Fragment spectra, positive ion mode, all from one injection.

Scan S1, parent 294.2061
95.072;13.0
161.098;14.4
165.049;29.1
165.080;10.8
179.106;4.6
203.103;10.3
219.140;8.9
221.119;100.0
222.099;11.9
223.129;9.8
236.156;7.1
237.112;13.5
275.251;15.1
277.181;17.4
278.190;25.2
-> C17H28NO3+; most likely C17H27NO3 as [M+H]+. No structure assigned. Eluted at 46 s.

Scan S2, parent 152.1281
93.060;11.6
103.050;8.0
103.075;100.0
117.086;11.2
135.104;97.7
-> Tentative composition C6H18NO3+. Eluted at 47 s.

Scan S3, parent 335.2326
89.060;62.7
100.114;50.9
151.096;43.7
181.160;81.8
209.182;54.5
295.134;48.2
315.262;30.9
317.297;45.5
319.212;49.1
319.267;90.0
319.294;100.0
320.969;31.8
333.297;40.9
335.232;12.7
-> The ion is C19H31N2O3+. Another ion of the same compound would help confirm this. Eluted at 46 s.

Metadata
Source: Staphylococcus aureus
Instrument: maXis
Preparation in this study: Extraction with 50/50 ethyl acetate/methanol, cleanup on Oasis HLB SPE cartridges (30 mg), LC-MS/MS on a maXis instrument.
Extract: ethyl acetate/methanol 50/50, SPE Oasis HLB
Material: bacterial isolate extract
Clinical group: atopic dermatitis
Data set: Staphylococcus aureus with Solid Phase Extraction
